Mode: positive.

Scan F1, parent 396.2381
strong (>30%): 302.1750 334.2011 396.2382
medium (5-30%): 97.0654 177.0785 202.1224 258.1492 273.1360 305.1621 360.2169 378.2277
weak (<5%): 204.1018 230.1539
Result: C21H34NO6+; most likely C21H33NO6 as [M+H]+. No structure assigned. Collision energy 27.5.
Peaks: 97.0654 C6H9O+ | 177.0785 C10H11NO2+• | 202.1224 C13H16NO+ | 204.1018 C12H14NO2+ | 230.1539 C15H20NO+ | 302.1750 C18H24NO3+ (loss of C3H10O3) | 360.2169 C21H30NO4+ (loss of 2 H2O) | 378.2277 C21H32NO5+ (loss of H2O) | 396.2382 precursor

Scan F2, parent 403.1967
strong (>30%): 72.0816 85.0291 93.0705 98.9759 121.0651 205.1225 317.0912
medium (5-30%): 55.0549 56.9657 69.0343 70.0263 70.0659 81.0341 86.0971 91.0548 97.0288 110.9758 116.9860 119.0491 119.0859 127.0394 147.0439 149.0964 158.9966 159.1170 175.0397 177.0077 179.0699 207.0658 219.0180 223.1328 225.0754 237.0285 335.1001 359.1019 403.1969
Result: Mass differences fit C6H12O6 to 223.1328. By mass alone: 159.1170 C12H15+, 149.0964 C10H13O+, 127.0394 C6H7O3+, 121.0651 C8H9O+, 119.0859 C9H11+, 119.0491 C8H7O+, 97.0288 C5H5O2+, 93.0705 C7H9+, 91.0548 C7H7+, 86.0971 C5H12N+, 85.0291 C4H5O2+, 81.0341 C5H5O+, 55.0549 C4H7+. Commonly read as 91.0548 (benzyl or tropylium), 86.0971 (leucine or isoleucine immonium), though other structures fit. Collision energy 27.5.

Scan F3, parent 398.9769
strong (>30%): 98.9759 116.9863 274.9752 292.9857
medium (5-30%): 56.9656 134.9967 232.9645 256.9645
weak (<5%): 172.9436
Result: Likely inorganic or metal-containing ion. Collision energy 27.5.

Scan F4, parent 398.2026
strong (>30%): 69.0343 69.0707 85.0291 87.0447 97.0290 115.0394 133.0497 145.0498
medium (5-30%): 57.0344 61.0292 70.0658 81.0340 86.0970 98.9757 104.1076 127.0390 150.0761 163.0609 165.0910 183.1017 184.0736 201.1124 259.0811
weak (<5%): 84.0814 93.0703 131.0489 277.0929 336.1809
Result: Tentatively 3-Methyl-3-butenyl apiosyl-(1->6)-glucoside, C=C(C)CCOC1OC(COC2OCC(O)(CO)C2O)C(O)C(O)C1O or a related isomer (C16H28O10, [M+NH4]+). Collision energy 27.5.
Possible structures for C16H28O10 [M+NH4]+ (probability): 3-Methyl-3-butenyl apiosyl-(1->6)-glucoside, C=C(C)CCOC1OC(COC2OCC(O)(CO)C2O)C(O)C(O)C1O (0.10) | something else (0.90)
Peaks: 57.0344 C3H5O+ | 61.0292 C2H5O2+ | 69.0343 C4H5O+ | 69.0707 C5H9+ | 81.0340 C5H5O+ | 85.0291 C4H5O2+ | 87.0447 C4H7O2+ | 93.0703 C7H9+ | 97.0290 C5H5O2+ | 115.0394 C5H7O3+ | 127.0390 C6H7O3+ | 131.0489 C9H7O+ | 133.0497 C5H9O4+ | 145.0498 C6H9O4+ | 150.0761 C5H12NO4+ | 163.0609 C6H11O5+ | 165.0910 C10H13O2+ | 183.1017 C10H15O3+ | 184.0736 C9H12O4+• | 201.1124 C10H17O4+

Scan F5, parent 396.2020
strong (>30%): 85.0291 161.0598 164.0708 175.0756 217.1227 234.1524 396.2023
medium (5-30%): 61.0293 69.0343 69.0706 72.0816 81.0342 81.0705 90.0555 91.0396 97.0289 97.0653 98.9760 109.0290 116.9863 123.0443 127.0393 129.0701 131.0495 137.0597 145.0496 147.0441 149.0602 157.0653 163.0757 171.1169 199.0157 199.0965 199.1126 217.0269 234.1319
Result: C20H30NO7+; most likely C20H29NO7 as [M+H]+. No structure assigned. Collision energy 27.5.
Peaks: 61.0293 C2H5O2+ | 69.0343 C4H5O+ | 69.0706 C5H9+ | 72.0816 C4H10N+ | 81.0342 C5H5O+ | 81.0705 C6H9+ | 85.0291 C4H5O2+ | 90.0555 C3H8NO2+ | 91.0396 C3H7O3+ | 97.0289 C5H5O2+ | 97.0653 C6H9O+ | 109.0290 C6H5O2+ | 123.0443 C7H7O2+ | 127.0393 C6H7O3+ | 129.0701 C10H9+ | 131.0495 C9H7O+ | 137.0597 C8H9O2+ | 145.0496 C6H9O4+ | 147.0441 C9H7O2+ | 149.0602 C9H9O2+ | 157.0653 C11H9O+ | 161.0598 C10H9O2+ | 163.0757 C10H11O2+ | 164.0708 C9H10NO2+ | 171.1169 C13H15+ | 175.0756 C11H11O2+ | 199.0965 C10H15O4+ | 199.1126 C14H15O+ | 217.1227 C14H17O2+ | 396.2023 precursor

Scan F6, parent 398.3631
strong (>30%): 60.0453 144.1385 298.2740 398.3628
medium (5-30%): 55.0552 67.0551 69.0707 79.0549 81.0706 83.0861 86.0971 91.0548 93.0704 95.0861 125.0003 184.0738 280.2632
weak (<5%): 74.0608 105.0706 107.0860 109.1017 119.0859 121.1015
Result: Probably Cer 24:1;O2, C24H47NO3, as [M+H]+. Collision energy 27.5.
Peaks: 55.0552 C4H7+ | 60.0453 C2H6NO+ | 67.0551 C5H7+ | 69.0707 C5H9+ | 74.0608 C3H8NO+ | 79.0549 C6H7+ | 81.0706 C6H9+ | 83.0861 C6H11+ | 86.0971 C5H12N+ | 91.0548 C7H7+ | 93.0704 C7H9+ | 95.0861 C7H11+ | 105.0706 C8H9+ | 107.0860 C8H11+ | 109.1017 C8H13+ | 119.0859 C9H11+ | 121.1015 C9H13+ | 144.1385 C8H18NO+ | 298.2740 C18H36NO2+ | 398.3628 precursor

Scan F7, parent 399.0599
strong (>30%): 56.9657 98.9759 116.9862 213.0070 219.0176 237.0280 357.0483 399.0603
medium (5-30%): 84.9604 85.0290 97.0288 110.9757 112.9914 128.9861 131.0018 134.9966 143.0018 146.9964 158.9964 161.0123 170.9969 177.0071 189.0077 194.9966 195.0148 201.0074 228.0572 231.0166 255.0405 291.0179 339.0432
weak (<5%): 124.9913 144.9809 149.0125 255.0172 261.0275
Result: Likely calcium adduct ion: CaC15H19O10+. Collision energy 27.5.

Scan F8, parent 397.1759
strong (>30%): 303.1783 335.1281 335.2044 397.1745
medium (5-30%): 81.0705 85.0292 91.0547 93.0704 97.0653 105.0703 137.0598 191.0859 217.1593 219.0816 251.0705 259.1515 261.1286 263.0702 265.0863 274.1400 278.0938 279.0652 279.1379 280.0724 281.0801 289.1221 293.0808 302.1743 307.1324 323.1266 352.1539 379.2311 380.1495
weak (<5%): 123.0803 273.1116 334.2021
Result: Mass differences fit NH3 to 380.1495. By mass alone: 105.0703 C8H9+, 97.0653 C6H9O+, 93.0704 C7H9+, 91.0547 C7H7+, 85.0292 C4H5O2+, 81.0705 C6H9+. Commonly read as 91.0547 (benzyl or tropylium), though other structures fit. Collision energy 27.5.

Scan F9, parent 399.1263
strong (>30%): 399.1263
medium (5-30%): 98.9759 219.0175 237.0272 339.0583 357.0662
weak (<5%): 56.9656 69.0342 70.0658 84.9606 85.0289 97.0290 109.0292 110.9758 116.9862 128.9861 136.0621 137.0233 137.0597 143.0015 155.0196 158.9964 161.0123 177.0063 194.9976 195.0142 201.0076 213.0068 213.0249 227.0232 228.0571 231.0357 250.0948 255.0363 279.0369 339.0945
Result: By mass alone: 137.0233 C7H5O3+, 136.0621 C5H6N5+, 109.0292 C6H5O2+, 97.0290 C5H5O2+, 85.0289 C4H5O2+, 70.0658 C4H8N+. Commonly read as 136.0621 (protonated adenine), 70.0658 (proline immonium), though other structures fit. Collision energy 27.5.

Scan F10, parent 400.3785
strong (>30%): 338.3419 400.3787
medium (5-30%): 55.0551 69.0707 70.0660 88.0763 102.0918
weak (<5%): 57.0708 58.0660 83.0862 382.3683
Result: C24H50NO3+; most likely C24H49NO3 as [M+H]+. No structure assigned. Likely class: Organonitrogen compounds. Collision energy 27.5.
Possible structures (probability): CCCCCCCCC=CCCCCCCCCN(CCO)CCOCCO as [M+H]+ (0.34) | tris(2-hydroxyethyl)-[(Z)-octadec-9-enyl]azanium, CCCCCCCCC=CCCCCCCCC[N+](CCO)(CCO)CCO as [M]+ (0.04) | something else (0.62)
Peaks: 55.0551 C4H7+ | 57.0708 C4H9+ | 58.0660 C3H8N+ | 69.0707 C5H9+ | 70.0660 C4H8N+ | 83.0862 C6H11+ | 88.0763 C4H10NO+ | 102.0918 C5H12NO+ | 338.3419 C22H44NO+ (loss of C2H6O2) | 382.3683 C24H48NO2+ (loss of H2O) | 400.3787 precursor

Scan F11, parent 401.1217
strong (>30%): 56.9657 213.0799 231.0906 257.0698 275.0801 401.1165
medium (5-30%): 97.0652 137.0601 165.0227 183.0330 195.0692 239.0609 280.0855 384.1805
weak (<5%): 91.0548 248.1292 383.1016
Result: By mass alone: 137.0601 C8H9O2+, 97.0652 C6H9O+. Collision energy 27.5.

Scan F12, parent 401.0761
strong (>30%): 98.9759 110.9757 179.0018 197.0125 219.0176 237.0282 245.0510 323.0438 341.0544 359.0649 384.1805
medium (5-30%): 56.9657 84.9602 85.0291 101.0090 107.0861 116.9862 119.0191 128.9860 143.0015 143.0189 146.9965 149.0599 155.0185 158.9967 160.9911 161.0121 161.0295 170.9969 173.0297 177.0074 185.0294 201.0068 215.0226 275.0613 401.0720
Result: By mass alone: 107.0861 C8H11+, 85.0291 C4H5O2+. Collision energy 27.5.

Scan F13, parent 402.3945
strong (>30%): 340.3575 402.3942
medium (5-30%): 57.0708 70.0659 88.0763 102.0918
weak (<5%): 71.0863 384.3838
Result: Tentatively 2-[2-(2-hydroxyethoxy)ethyl-octadecylamino]ethanol, CCCCCCCCCCCCCCCCCCN(CCO)CCOCCO or a related isomer (C24H51NO3, [M+H]+). Likely class: Organonitrogen compounds. Collision energy 27.5.
Possible structures for C24H51NO3 [M+H]+ (probability): 2-[2-(2-hydroxyethoxy)ethyl-octadecylamino]ethanol, CCCCCCCCCCCCCCCCCCN(CCO)CCOCCO (0.64) | something else (0.36)
Peaks: 57.0708 C4H9+ | 70.0659 C4H8N+ | 71.0863 C5H11+ | 88.0763 C4H10NO+ | 102.0918 C5H12NO+ | 340.3575 C22H46NO+ (loss of C2H6O2) | 384.3838 C24H50NO2+ (loss of H2O) | 402.3942 precursor

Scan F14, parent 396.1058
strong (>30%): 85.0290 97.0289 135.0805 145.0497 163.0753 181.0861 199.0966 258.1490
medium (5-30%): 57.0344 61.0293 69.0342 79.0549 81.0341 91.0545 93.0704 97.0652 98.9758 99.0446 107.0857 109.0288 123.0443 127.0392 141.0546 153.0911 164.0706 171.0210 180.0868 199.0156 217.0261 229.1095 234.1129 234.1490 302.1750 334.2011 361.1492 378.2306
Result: By mass alone: 141.0546 C7H9O3+, 135.0805 C9H11O+, 127.0392 C6H7O3+, 123.0443 C7H7O2+, 109.0288 C6H5O2+, 107.0857 C8H11+, 99.0446 C5H7O2+, 97.0652 C6H9O+, 97.0289 C5H5O2+, 93.0704 C7H9+, 91.0545 C7H7+, 85.0290 C4H5O2+, 81.0341 C5H5O+, 79.0549 C6H7+, 69.0342 C4H5O+. Collision energy 27.5.

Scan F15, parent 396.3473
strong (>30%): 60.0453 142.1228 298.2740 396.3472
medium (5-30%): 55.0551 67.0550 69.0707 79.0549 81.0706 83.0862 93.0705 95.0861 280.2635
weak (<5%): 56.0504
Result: Probably Cer 24:2;O2, C24H45NO3, as [M+H]+. Collision energy 27.5.
Peaks: 55.0551 C4H7+ | 56.0504 C3H6N+ | 60.0453 C2H6NO+ | 67.0550 C5H7+ | 69.0707 C5H9+ | 79.0549 C6H7+ | 81.0706 C6H9+ | 83.0862 C6H11+ | 93.0705 C7H9+ | 95.0861 C7H11+ | 142.1228 C8H16NO+ | 280.2635 C18H34NO+ | 298.2740 C18H36NO2+ (loss of C6H10O) | 396.3472 precursor

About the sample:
Species named by the depositors: Boehmeria nivea
Mass spectrometer: Q Exactive
Dataset: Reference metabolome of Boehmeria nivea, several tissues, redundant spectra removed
